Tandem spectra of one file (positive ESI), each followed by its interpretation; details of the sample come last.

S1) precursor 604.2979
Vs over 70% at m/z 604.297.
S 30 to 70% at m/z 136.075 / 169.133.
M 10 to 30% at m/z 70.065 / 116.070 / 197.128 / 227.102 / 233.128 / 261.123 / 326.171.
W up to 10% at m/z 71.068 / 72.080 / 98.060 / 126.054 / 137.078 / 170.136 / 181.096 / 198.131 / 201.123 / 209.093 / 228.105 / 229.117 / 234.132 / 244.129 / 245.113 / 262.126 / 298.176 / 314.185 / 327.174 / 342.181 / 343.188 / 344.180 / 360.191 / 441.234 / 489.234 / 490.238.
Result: [M+H]+ of C29H41N5O9; probably beta-casochemotide-1, CC(C)C(NC(=O)C1CCCN1C(=O)C(N)Cc1ccc(O)cc1)C(=O)NC(CCC(=O)O)C(=O)N1CCCC1C(=O)O or a near isomer. Class: Polypeptides. Estimated probability 0.75. tR 3.2 min.
Possible structures for C29H41N5O9 [M+H]+ (probability): 0.75 beta-casochemotide-1, CC(C)C(NC(=O)C1CCCN1C(=O)C(N)Cc1ccc(O)cc1)C(=O)NC(CCC(=O)O)C(=O)N1CCCC1C(=O)O; 0.25 not listed
Peaks: 70.065 C4H8N+; 72.080 C4H10N+; 98.060 C5H8NO+; 116.070 C5H10NO2+; 126.054 C6H8NO2+; 136.075 C8H10NO+; 169.133 C9H17N2O+; 197.128 C10H17N2O2+; 201.123 C9H17N2O3+; 227.102 C10H15N2O4+; 229.117 C10H17N2O4+; 233.128 C13H17N2O2+; 244.129 C10H18N3O4+; 245.113 C10H17N2O5+; 261.123 C14H17N2O3+; 298.176 C14H24N3O4+; 314.185 C18H24N3O2+; 326.171 C15H24N3O5+; 342.181 C19H24N3O3+; 344.180 C15H26N3O6+; 360.191 C19H26N3O4+; 489.234 C24H33N4O7+; 604.297 precursor

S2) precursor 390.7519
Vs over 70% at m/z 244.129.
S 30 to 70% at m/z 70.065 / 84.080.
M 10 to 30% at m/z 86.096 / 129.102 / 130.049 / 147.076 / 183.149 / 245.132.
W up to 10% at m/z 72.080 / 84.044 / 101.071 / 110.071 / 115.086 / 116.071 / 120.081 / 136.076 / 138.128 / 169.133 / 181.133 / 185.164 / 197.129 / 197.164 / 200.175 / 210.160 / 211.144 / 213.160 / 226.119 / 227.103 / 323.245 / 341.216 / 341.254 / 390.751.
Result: By mass alone: 147.076 C5H11N2O3+, 130.049 C5H8NO3+, 129.102 C6H13N2O+, 86.096 C5H12N+, 84.080 C5H10N+, 72.080 C4H10N+, 70.065 C4H8N+. Often a marker: 84.080 (lysine or pipecolate immonium), 70.065 (proline immonium); isomers are possible. No formula scored well. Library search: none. tR 3.2 min.

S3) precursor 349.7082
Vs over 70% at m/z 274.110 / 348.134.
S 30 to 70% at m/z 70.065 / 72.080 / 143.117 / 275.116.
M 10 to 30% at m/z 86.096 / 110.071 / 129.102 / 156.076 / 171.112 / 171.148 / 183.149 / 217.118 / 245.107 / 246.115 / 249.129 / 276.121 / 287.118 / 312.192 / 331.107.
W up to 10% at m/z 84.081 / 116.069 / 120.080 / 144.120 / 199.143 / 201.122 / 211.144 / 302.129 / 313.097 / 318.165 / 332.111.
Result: By mass alone: 129.102 C6H13N2O+, 120.080 C8H10N+, 86.096 C5H12N+, 84.081 C5H10N+, 72.080 C4H10N+, 70.065 C4H8N+. Often a marker: 86.096 (leucine or isoleucine immonium), 70.065 (proline immonium); isomers are possible. No formula scored well. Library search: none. tR 3.3 min.

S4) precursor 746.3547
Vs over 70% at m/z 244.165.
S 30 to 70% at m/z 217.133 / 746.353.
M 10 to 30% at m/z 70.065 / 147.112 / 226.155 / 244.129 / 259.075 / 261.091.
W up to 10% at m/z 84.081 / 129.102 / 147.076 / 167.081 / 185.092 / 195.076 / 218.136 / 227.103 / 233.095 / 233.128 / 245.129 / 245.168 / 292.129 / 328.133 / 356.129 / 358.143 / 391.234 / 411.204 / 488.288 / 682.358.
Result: C35H52N7O9S+; most likely C35H51N7O9S as [M+H]+. No structure assigned. Class: Polypeptides. Estimated probability 0.87. tR 3.3 min.
Possible structures for C35H51N7O9S [M+H]+ (probability): 0.20 CS(=O)CCC(NC(=O)C1CCC(=O)N1)C(=O)N1CCCC1C(=O)NC(Cc1ccccc1)C(=O)N1CCCC1C(=O)NC(CCCCN)C(=O)O (in silico); 0.80 not listed
Peaks: 70.065 C4H8N+; 84.081 C5H10N+; 129.102 C6H13N2O+; 147.112 C6H15N2O2+; 167.081 C8H11N2O2+; 217.133 C13H17N2O+; 226.155 C11H20N3O2+; 244.165 C11H22N3O3+; 245.129 C14H17N2O2+; 746.353 precursor

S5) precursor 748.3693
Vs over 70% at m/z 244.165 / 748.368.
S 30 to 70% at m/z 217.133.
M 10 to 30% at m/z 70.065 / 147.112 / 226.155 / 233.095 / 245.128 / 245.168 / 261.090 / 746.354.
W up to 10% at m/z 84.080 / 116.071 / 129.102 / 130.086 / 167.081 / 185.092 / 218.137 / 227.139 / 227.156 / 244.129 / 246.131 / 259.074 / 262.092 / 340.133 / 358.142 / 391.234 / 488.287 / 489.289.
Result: [M+H]+ of C35H53N7O9S; probably CSCCC(NC(=O)C(N)CCC(=O)O)C(=O)N1CCCC1C(=O)NC(Cc1ccccc1)C(=O)N1CCCC1C(=O)NC(CCCCN)C(=O)O or a near isomer. Class: Polypeptides. Estimated probability 0.77. tR 3.3 min.
Possible structures for C35H53N7O9S [M+H]+ (probability): 0.77 CSCCC(NC(=O)C(N)CCC(=O)O)C(=O)N1CCCC1C(=O)NC(Cc1ccccc1)C(=O)N1CCCC1C(=O)NC(CCCCN)C(=O)O; 0.23 not listed
Peaks: 70.065 C4H8N+; 84.080 C5H10N+; 129.102 C6H13N2O+; 147.112 C6H15N2O2+; 167.081 C8H11N2O2+; 185.092 C8H13N2O3+; 217.133 C13H17N2O+; 226.155 C11H20N3O2+; 244.165 C11H22N3O3+; 245.128 C14H17N2O2+; 748.368 precursor

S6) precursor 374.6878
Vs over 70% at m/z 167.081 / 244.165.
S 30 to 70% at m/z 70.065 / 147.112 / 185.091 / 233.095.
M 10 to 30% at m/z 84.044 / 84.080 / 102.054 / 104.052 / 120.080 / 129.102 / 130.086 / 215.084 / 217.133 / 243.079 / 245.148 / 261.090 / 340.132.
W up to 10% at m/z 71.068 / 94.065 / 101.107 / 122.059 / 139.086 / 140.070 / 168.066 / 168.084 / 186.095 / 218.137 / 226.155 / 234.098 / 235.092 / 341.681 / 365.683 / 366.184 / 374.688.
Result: By mass alone: 147.112 C6H15N2O2+, 120.080 C8H10N+, 102.054 C4H8NO2+, 84.080 C5H10N+, 84.044 C4H6NO+, 70.065 C4H8N+. Often a marker: 84.080 (lysine or pipecolate immonium), 84.044 (glutamate or glutamine fragment), 70.065 (proline immonium); isomers are possible. No formula scored well. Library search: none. tR 3.3 min.

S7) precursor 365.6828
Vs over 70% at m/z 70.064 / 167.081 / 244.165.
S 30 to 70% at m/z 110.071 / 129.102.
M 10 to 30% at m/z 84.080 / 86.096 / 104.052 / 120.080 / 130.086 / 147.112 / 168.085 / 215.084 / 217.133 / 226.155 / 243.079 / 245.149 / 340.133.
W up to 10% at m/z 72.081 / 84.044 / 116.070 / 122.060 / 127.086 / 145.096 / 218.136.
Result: By mass alone: 147.112 C6H15N2O2+, 130.086 C6H12NO2+, 120.080 C8H10N+, 116.070 C5H10NO2+, 86.096 C5H12N+, 84.080 C5H10N+, 84.044 C4H6NO+, 72.081 C4H10N+, 70.064 C4H8N+. Often a marker: 120.080 (phenylalanine immonium), 86.096 (leucine or isoleucine immonium), 84.080 (lysine or pipecolate immonium); isomers are possible. No formula scored well. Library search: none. tR 3.3 min.

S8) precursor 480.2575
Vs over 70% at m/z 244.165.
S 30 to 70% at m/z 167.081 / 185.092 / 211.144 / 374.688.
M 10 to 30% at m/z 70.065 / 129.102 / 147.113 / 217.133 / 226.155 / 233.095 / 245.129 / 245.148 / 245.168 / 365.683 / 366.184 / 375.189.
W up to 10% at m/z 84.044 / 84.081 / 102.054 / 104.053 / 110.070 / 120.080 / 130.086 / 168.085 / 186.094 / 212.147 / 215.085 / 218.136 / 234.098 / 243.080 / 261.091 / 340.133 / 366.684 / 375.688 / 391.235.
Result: By mass alone: 147.113 C6H15N2O2+, 102.054 C4H8NO2+, 84.081 C5H10N+, 70.065 C4H8N+. Often a marker: 70.065 (proline immonium); isomers are possible. No formula scored well. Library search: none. tR 3.4 min.

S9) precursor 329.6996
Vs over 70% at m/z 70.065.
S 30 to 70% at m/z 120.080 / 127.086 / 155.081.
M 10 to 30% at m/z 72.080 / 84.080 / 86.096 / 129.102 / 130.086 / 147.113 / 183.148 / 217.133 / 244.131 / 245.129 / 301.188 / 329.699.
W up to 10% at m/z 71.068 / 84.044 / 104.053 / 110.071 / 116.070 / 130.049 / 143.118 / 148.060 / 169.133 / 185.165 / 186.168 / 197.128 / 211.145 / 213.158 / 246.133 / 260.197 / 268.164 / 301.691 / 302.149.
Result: By mass alone: 129.102 C6H13N2O+, 120.080 C8H10N+, 116.070 C5H10NO2+, 86.096 C5H12N+, 84.080 C5H10N+, 72.080 C4H10N+, 70.065 C4H8N+. Often a marker: 120.080 (phenylalanine immonium), 86.096 (leucine or isoleucine immonium), 84.080 (lysine or pipecolate immonium); isomers are possible. No formula scored well. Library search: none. tR 3.4 min.

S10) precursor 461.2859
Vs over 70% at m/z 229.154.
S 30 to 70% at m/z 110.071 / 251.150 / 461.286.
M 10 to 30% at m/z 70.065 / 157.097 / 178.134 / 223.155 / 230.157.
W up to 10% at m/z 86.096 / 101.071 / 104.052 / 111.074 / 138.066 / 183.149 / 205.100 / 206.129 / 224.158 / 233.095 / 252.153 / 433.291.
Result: Best ion formula, uncertain: C23H37N6O4+. This ion alone may not settle the call. Estimated probability 0.69. tR 3.4 min.
Peaks: 70.065 C4H8N+; 86.096 C5H12N+; 101.071 C4H9N2O+; 110.071 C5H8N3+; 157.097 C7H13N2O2+; 178.134 C10H16N3+; 205.100 C16H13+; 223.155 C11H19N4O+; 233.095 C17H13O+; 251.150 C12H19N4O2+; 461.286 precursor

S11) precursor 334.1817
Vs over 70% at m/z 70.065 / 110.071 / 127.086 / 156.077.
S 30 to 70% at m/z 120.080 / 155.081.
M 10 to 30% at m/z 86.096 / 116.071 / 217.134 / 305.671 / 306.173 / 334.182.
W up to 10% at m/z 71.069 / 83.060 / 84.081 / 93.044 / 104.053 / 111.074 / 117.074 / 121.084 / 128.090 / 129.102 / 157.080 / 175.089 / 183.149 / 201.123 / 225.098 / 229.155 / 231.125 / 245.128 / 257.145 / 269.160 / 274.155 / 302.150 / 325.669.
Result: By mass alone: 120.080 C8H10N+, 116.071 C5H10NO2+, 86.096 C5H12N+, 70.065 C4H8N+. Often a marker: 120.080 (phenylalanine immonium), 86.096 (leucine or isoleucine immonium), 70.065 (proline immonium); isomers are possible. No formula scored well. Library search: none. tR 3.5 min.

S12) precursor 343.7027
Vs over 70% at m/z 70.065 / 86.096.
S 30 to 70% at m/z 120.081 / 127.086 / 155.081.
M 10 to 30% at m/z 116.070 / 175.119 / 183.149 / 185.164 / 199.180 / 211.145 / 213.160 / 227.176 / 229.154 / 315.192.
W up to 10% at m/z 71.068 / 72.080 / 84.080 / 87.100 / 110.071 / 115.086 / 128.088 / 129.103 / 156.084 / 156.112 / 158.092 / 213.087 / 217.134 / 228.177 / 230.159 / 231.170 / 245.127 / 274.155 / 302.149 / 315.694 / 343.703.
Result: By mass alone: 120.081 C8H10N+, 116.070 C5H10NO2+, 110.071 C5H8N3+, 86.096 C5H12N+, 84.080 C5H10N+, 72.080 C4H10N+, 70.065 C4H8N+. Often a marker: 120.081 (phenylalanine immonium), 86.096 (leucine or isoleucine immonium), 70.065 (proline immonium); isomers are possible. No formula scored well. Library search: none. tR 3.5 min.

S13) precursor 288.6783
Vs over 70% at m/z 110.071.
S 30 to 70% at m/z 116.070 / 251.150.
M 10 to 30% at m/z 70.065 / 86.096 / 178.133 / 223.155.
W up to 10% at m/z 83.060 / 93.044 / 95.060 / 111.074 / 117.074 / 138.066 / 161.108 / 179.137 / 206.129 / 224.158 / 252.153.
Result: By mass alone: 86.096 C5H12N+, 70.065 C4H8N+. Often a marker: 70.065 (proline immonium); isomers are possible. No formula scored well. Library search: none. tR 3.7 min.

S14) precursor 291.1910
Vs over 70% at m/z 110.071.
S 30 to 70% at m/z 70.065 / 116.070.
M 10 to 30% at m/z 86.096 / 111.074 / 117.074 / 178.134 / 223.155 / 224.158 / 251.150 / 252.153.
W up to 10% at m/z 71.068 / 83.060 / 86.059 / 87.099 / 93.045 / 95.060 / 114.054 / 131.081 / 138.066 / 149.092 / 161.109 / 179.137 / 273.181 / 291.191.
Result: Best ion formula, uncertain: C13H27N2O5+. Some main peaks are unassigned, so the spectrum may be mixed. tR 3.7 min.

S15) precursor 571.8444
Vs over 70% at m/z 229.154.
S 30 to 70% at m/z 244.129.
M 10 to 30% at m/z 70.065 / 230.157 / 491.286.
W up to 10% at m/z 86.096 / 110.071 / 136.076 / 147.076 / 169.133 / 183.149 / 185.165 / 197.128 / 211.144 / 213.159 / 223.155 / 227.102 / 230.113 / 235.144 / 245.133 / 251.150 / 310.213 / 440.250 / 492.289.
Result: By mass alone: 147.076 C5H11N2O3+, 136.076 C8H10NO+, 70.065 C4H8N+. Often a marker: 70.065 (proline immonium); isomers are possible. No formula scored well. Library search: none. tR 3.7 min.

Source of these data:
Organism: Burkholderia
Acquired on: impact
Medium: LB
Strain: Burkholderia cenocepacia C5424
Time: 24 h
Extract: solid-phase extraction
Dataset: Burkholderia trimethoprim LB
Accession: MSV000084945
